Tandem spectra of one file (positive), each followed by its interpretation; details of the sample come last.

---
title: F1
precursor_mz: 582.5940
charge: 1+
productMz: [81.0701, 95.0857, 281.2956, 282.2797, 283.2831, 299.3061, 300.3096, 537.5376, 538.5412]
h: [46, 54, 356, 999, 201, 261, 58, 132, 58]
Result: Tentatively N-[2-(hexadecanoylamino)ethyl]octadecanamide, CCCCCCCCCCCCCCCCCC(=O)NCCNC(=O)CCCCCCCCCCCCCCC or a related isomer (C36H72N2O2, [M+NH4]+). Confidence 0.61. It comes off at 412 s.
Fragment ions: 537.5376 = C34H69N2O2+; 299.3061 = C18H39N2O+; 282.2797 = C18H36NO+; 281.2956 = C18H37N2+; 95.0857 = C7H11+; 81.0701 = C6H9+
Candidates for C36H72N2O2 [M+NH4]+, with the chance of each: N-[2-(hexadecanoylamino)ethyl]octadecanamide, CCCCCCCCCCCCCCCCCC(=O)NCCNC(=O)CCCCCCCCCCCCCCC (61%); other (39%)

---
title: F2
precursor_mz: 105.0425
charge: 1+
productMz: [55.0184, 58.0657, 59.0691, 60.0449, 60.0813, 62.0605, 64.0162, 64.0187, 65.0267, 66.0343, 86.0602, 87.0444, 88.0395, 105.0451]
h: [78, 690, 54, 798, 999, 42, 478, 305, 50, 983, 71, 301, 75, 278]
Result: Ion formula C4H6N2Na+; adduct and structure open. Another ion of the same compound would help confirm this. It comes off at 407 s.

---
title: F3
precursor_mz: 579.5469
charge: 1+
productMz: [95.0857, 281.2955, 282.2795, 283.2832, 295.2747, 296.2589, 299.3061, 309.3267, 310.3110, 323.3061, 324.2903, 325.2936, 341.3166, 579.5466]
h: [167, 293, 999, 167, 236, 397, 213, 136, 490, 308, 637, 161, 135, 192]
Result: C36H71N2O3+; most likely C36H70N2O3 as [M+H]+. No structure assigned. Confidence 0.82. It comes off at 407 s.
Fragment ions: 579.5466 = C36H71N2O3+ precursor; 341.3166 = C20H41N2O2+; 324.2903 = C20H38NO2+; 323.3061 = C20H39N2O+; 310.3110 = C20H40NO+; 309.3267 = C20H41N2+; 299.3061 = C18H39N2O+; 296.2589 = C18H34NO2+; 295.2747 = C18H35N2O+; 282.2795 = C18H36NO+; 281.2955 = C18H37N2+; 95.0857 = C7H11+
Candidates for C36H70N2O3 [M+H]+, with the chance of each: CCCCCCCCCCCCCCCC(=O)NCCN(C(C)=O)C(=O)CCCCCCCCCCCCCCC (in silico) (13%); CCCCCCCCCCCCCCCC(=O)N(CCNC(C)=O)C(=O)CCCCCCCCCCCCCCC (in silico) (3%); other (84%)

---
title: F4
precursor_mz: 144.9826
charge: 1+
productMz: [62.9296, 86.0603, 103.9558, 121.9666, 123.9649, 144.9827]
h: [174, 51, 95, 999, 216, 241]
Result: Likely inorganic or metal-containing ion. Confidence 0.80. It comes off at 406 s.

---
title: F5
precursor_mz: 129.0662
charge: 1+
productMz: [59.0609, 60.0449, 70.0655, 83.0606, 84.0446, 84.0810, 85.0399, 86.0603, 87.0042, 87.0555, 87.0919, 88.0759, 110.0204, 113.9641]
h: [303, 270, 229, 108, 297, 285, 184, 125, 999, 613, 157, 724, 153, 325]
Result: Tentative composition C5H9N2O2+. Some main peaks are unassigned, so the spectrum may be mixed. It comes off at 416 s.

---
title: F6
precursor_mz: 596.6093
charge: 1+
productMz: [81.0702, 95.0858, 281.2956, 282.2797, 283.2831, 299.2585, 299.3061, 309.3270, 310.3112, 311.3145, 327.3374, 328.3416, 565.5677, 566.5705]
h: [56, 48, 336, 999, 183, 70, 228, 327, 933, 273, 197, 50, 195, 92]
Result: Tentatively N-[2-(heptadecanoylamino)ethyl]octadecanamide, CCCCCCCCCCCCCCCCCC(=O)NCCNC(=O)CCCCCCCCCCCCCCCC or a related isomer (C37H74N2O2, [M+NH4]+). Confidence 0.50. It comes off at 414 s.
Fragment ions: 565.5677 = C36H73N2O2+; 327.3374 = C20H43N2O+; 310.3112 = C20H40NO+; 309.3270 = C20H41N2+; 299.3061 = C18H39N2O+; 282.2797 = C18H36NO+; 281.2956 = C18H37N2+; 95.0858 = C7H11+; 81.0702 = C6H9+
Candidates for C37H74N2O2 [M+NH4]+, with the chance of each: N-[2-(heptadecanoylamino)ethyl]octadecanamide, CCCCCCCCCCCCCCCCCC(=O)NCCNC(=O)CCCCCCCCCCCCCCCC (50%); other (50%)

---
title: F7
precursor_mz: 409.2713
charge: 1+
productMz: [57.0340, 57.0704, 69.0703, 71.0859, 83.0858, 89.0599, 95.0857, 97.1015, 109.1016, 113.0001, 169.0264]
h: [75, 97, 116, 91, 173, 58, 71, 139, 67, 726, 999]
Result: C20H42O6P+; most likely C20H41O6P as [M+H]+. No structure assigned. Confidence 0.90. It comes off at 417 s.
Fragment ions: 169.0264 = C4H10O5P+; 113.0001 = CH6O4P+; 109.1016 = C8H13+; 97.1015 = C7H13+; 95.0857 = C7H11+; 89.0599 = C4H9O2+; 83.0858 = C6H11+; 71.0859 = C5H11+; 69.0703 = C5H9+; 57.0704 = C4H9+; 57.0340 = C3H5O+
Candidates for C20H41O6P [M+H]+, with the chance of each: CCCCCCCCCCCCCCCC1OCC(COP(=O)(O)OC)O1 (in silico) (19%); other (81%)

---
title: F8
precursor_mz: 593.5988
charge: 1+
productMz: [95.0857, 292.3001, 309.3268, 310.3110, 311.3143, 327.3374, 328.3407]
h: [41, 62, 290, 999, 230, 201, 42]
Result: [M+H]+ of C38H76N2O2; probably CCCCCCCCCCCCCCCCCC(=O)NCCNC(=O)CCCCCCCCCCCCCCCCC or a near isomer. Likely class: Fatty Acyls. Confidence 0.74. It comes off at 408 s.
Fragment ions: 327.3374 = C20H43N2O+; 310.3110 = C20H40NO+; 309.3268 = C20H41N2+; 292.3001 = C20H38N+; 95.0857 = C7H11+
Candidates for C38H76N2O2 [M+H]+, with the chance of each: CCCCCCCCCCCCCCCCCC(=O)NCCNC(=O)CCCCCCCCCCCCCCCCC (74%); other (26%)

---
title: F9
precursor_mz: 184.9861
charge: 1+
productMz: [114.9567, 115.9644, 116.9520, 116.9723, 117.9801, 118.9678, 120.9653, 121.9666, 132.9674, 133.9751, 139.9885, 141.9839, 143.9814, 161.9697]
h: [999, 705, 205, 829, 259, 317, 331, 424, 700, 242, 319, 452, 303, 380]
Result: Likely inorganic or metal-containing ion. Confidence 0.80. It comes off at 409 s.

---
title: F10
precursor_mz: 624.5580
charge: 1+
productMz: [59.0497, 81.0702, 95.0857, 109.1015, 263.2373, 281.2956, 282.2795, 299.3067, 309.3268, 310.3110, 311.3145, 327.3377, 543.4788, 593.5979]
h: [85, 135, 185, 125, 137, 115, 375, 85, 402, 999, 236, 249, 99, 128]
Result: Tentative composition C38H74NO5+. Confidence 0.68. It comes off at 410 s.
Fragment ions: 543.4788 = C36H63O3+; 310.3110 = C20H40NO+; 282.2795 = C18H36NO+; 263.2373 = C18H31O+; 109.1015 = C8H13+; 95.0857 = C7H11+; 81.0702 = C6H9+; 59.0497 = C3H7O+

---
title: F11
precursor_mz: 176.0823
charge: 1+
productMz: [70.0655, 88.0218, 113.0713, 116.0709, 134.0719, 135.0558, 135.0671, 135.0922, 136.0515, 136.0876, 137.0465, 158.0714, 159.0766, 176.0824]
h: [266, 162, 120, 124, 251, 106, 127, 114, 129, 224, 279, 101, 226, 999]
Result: Tentative composition C9H10N3O+. A better scan would help confirm this. It comes off at 408 s.

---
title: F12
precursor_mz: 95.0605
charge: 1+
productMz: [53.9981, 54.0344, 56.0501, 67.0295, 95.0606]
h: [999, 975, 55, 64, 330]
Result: Ion formula C5H7N2+; adduct and structure open. It comes off at 412 s.

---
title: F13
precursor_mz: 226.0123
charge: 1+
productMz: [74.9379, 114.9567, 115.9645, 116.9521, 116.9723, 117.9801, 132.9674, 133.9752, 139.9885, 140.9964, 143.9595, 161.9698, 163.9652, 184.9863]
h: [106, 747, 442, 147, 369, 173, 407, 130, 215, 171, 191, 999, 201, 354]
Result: Likely inorganic or metal-containing ion. Confidence 0.80. It comes off at 410 s.

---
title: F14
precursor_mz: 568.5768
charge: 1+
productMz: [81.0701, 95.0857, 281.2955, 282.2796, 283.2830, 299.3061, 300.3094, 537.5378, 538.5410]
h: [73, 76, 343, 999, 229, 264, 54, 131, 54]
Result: Tentatively N-[2-(hexadecanoylamino)ethyl]heptadecanamide, CCCCCCCCCCCCCCCCC(=O)NCCNC(=O)CCCCCCCCCCCCCCC or a related isomer (C35H70N2O2, [M+NH4]+). A better scan would help confirm this. Confidence 0.53. It comes off at 407 s.
Fragment ions: 537.5378 = C34H69N2O2+; 299.3061 = C18H39N2O+; 282.2796 = C18H36NO+; 281.2955 = C18H37N2+; 95.0857 = C7H11+; 81.0701 = C6H9+
Candidates for C35H70N2O2 [M+NH4]+, with the chance of each: N-[2-(hexadecanoylamino)ethyl]heptadecanamide, CCCCCCCCCCCCCCCCC(=O)NCCNC(=O)CCCCCCCCCCCCCCC (53%); other (47%)

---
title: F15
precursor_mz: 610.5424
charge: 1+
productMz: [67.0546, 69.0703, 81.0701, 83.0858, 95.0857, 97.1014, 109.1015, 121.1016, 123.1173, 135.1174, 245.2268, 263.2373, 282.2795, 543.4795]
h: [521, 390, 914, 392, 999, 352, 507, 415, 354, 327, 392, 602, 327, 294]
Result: Formula candidates: C37H72NO5+, score 0.89. Under C37H72NO5+: assigned ions: 543.4795 C36H63O3+, 282.2795 C18H36NO+, 263.2373 C18H31O+, 245.2268 C18H29+, 123.1173 C9H15+, 109.1015 C8H13+, 97.1014 C7H13+, 95.0857 C7H11+, 83.0858 C6H11+, 81.0701 C6H9+, 69.0703 C5H9+, 67.0546 C5H7+. It comes off at 409 s.

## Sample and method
Species: Mus musculus
Instrument: Q-Exactive
Preparation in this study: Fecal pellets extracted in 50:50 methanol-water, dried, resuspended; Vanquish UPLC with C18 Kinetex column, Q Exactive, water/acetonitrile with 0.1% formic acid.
Material: feces
Project: assorted dataset
Keywords: hypoxia atherosclerosis sleep apnea
Repository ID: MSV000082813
